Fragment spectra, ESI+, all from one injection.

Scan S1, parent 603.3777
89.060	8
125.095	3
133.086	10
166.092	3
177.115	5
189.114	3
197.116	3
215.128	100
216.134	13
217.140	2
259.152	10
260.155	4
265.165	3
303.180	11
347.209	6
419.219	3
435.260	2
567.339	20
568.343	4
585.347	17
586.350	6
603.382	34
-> Candidate ion formulas, none certain: C29H55N4O7S+, score 0.11. Small ions: 89.060 C4H9O2+. RT 4.0 min.

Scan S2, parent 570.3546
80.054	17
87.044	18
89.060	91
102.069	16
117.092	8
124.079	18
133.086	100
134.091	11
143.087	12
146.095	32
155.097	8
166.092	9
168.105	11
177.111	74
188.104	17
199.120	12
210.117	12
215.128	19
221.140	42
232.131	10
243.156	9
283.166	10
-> Small ions: 89.060 C4H9O2+, 87.044 C4H7O2+. RT 4.0 min.

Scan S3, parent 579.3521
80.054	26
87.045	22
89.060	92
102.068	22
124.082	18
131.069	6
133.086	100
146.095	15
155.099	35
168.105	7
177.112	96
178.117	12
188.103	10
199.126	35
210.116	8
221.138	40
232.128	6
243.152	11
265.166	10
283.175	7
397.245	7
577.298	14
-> Ion formula probably C32H51O9+. A better scan would help confirm this. Estimated probability 0.83. RT 4.1 min.
Peak formulas, by exact mass: m/z 87.045 C4H7O2+; m/z 265.166 C12H25O6+; m/z 283.175 C12H27O7+; m/z 397.245 C18H37O9+ (loss of C14H14)

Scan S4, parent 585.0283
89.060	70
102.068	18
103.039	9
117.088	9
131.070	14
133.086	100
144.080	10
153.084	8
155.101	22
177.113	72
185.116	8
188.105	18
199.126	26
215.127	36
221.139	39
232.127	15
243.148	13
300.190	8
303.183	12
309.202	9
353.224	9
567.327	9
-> Small ions: 131.070 C6H11O3+, 103.039 C4H7O3+, 89.060 C4H9O2+. RT 4.1 min.

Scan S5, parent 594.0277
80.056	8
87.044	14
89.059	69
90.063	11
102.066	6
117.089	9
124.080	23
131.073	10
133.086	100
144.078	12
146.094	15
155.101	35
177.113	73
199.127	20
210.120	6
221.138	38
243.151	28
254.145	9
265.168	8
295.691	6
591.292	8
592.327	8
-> Small ions: 89.059 C4H9O2+, 87.044 C4H7O2+. RT 4.1 min.

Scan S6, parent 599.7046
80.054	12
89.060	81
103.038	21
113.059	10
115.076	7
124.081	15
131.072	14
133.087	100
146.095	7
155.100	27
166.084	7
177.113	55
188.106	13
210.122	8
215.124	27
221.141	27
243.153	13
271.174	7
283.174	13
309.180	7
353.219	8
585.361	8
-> Small ions: 115.076 C6H11O2+, 103.038 C4H7O3+, 89.060 C4H9O2+. RT 4.1 min.

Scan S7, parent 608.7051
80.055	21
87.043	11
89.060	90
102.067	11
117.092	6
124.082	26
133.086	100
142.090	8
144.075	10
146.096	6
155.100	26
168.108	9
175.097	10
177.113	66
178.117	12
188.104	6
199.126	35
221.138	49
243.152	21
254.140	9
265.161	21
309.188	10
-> Small ions: 146.096 C10H12N+, 89.060 C4H9O2+, 87.043 C4H7O2+. RT 4.1 min.

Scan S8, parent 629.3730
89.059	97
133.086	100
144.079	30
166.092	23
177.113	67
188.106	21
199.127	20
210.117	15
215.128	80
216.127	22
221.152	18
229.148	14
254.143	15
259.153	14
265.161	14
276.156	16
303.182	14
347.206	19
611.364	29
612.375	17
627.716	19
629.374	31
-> Ion C29H57O14+, likely [M+H]+ of C29H56O14; structure open. A better scan would help confirm this. Estimated probability 0.75. RT 4.1 min.
Peak formulas, by exact mass: m/z 89.059 C4H9O2+; m/z 215.128 C11H19O4+; m/z 221.152 C14H21O2+; m/z 259.153 C13H23O5+; m/z 347.206 C17H31O7+; m/z 611.364 C29H55O13+ (loss of H2O); m/z 629.374 C29H57O14+ precursor
Structure candidates for C29H56O14 [M+H]+, most likely first: C#CCOCCOCCOCCOCCOCCOCCOCCOCCOCCOCCOCCOCCOCCO, p=0.28; not listed, p=0.72

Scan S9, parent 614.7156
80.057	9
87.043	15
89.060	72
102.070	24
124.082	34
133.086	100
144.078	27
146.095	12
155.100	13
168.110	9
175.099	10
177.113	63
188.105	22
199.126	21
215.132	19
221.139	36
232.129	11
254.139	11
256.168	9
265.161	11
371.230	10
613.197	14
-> Small ions: 89.060 C4H9O2+, 87.043 C4H7O2+. RT 4.1 min.

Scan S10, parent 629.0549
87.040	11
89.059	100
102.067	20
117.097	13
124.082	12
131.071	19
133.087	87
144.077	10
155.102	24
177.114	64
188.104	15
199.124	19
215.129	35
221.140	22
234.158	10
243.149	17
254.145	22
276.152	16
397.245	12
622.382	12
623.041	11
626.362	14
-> Small ions: 131.071 C6H11O3+, 89.059 C4H9O2+. RT 4.1 min.

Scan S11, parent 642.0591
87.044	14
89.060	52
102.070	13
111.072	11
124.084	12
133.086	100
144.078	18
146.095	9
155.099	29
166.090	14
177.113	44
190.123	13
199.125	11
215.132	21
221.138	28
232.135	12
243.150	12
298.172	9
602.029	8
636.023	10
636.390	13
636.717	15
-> Small ions: 146.095 C10H12N+, 89.060 C4H9O2+, 87.044 C4H7O2+. RT 4.1 min.

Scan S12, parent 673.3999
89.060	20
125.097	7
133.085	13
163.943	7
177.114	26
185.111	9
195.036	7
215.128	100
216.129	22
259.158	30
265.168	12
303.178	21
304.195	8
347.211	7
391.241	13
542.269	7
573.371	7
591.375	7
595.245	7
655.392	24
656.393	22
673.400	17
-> Ion formula probably C31H61O15+. A better scan would help confirm this. Estimated probability 0.75. RT 4.1 min.
Peak formulas, by exact mass: m/z 89.060 C4H9O2+; m/z 215.128 C11H19O4+; m/z 303.178 C15H27O6+; m/z 591.375 C30H55O11+ (loss of CH6O4); m/z 655.392 C31H59O14+ (loss of H2O); m/z 673.400 C31H61O15+ precursor

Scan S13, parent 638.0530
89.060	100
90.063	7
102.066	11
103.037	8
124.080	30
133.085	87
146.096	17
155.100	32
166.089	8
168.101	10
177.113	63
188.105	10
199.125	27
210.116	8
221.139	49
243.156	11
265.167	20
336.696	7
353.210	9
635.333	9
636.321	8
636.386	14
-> Small ions: 146.096 C10H12N+, 89.060 C4H9O2+. RT 4.1 min.

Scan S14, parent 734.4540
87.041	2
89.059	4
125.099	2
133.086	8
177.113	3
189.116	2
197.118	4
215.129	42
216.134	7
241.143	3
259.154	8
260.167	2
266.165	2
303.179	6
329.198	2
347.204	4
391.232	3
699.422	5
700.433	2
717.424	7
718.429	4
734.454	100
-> Ion C33H68NO16+, likely [M+NH4]+ of C33H64O16; structure open. Estimated probability 0.82. RT 4.1 min.
Peak formulas, by exact mass: m/z 89.059 C4H9O2+; m/z 197.118 C11H17O3+; m/z 215.129 C11H19O4+; m/z 241.143 C13H21O4+; m/z 259.154 C13H23O5+; m/z 303.179 C15H27O6+; m/z 347.204 C17H31O7+; m/z 391.232 C19H35O8+; m/z 717.424 C33H65O16+ (loss of NH3); m/z 734.454 C33H68NO16+ precursor

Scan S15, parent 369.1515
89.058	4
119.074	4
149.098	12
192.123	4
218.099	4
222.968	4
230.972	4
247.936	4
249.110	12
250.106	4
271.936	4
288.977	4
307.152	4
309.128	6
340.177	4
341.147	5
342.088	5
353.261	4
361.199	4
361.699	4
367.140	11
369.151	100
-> Ion formula probably C16H26NaO8+. RT 4.1 min.

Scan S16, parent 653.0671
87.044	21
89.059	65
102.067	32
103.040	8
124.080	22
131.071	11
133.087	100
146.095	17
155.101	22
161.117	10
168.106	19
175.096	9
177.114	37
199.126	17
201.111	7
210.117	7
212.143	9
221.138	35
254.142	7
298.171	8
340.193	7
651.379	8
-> Small ions: 131.071 C6H11O3+, 89.059 C4H9O2+, 87.044 C4H7O2+. RT 4.1 min.

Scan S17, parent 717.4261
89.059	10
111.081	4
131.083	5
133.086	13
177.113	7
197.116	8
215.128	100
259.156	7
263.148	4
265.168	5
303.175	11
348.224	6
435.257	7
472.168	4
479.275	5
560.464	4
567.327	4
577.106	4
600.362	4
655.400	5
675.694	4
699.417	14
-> Ion C33H65O16+, likely [M+H]+ of C33H64O16; structure open. A better scan would help confirm this. Estimated probability 0.85. RT 4.1 min.
Peak formulas, by exact mass: m/z 89.059 C4H9O2+; m/z 197.116 C11H17O3+; m/z 215.128 C11H19O4+; m/z 263.148 C12H23O6+; m/z 303.175 C22H23O+; m/z 435.257 C21H39O9+; m/z 699.417 C33H63O15+ (loss of H2O)
Structure candidates for C33H64O16 [M+H]+, most likely first: O=C(O)CCCCCCCC(=O)OCCOCCOCCOCCOCCOCCOCCOCCOCCOCCOCCOCCO (in silico), p=0.17; not listed, p=0.83

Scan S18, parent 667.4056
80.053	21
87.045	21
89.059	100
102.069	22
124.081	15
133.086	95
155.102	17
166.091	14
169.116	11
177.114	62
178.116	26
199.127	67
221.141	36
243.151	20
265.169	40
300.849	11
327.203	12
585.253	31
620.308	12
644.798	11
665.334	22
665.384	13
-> Small ions: 89.059 C4H9O2+, 87.045 C4H7O2+. RT 4.2 min.

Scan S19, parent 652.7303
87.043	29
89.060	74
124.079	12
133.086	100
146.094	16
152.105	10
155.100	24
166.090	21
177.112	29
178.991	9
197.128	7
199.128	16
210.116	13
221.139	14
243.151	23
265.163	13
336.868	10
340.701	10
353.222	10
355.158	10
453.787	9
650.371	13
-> Small ions: 89.060 C4H9O2+, 87.043 C4H7O2+. RT 4.2 min.

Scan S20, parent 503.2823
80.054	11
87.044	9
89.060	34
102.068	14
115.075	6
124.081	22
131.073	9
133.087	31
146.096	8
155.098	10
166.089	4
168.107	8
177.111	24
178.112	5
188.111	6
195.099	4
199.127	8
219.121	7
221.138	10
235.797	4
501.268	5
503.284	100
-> Ion formula probably C23H44NaO10+. Another ion of the same compound would help confirm this. RT 4.2 min.

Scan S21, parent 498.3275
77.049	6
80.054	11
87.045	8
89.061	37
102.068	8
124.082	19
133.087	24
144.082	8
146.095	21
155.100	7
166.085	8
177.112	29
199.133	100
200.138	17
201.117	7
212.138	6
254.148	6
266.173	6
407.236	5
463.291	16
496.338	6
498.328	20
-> Ion formula probably C23H48NO10+. A better scan would help confirm this. Estimated probability 0.76. RT 4.2 min.
Peak formulas, by exact mass: m/z 87.045 C4H7O2+; m/z 199.133 C11H19O3+; m/z 463.291 C23H43O9+ (loss of H2O + NH3); m/z 498.328 C23H48NO10+ precursor

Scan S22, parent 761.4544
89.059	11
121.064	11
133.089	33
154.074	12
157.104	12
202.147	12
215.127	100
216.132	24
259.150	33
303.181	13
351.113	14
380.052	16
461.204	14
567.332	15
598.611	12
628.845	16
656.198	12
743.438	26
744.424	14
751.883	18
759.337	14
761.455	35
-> Ion formula probably C35H69O17+. A better scan would help confirm this. RT 4.2 min.

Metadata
Species: Homo sapiens
Instrument: maXis impact HD
Method: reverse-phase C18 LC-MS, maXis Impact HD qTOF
Extract: 90% ethanol-water
Material: stool (fecal swab)
Study: American Gut Phase 1 - Metabolomics
Tags: human, stool, fecal, metabolome
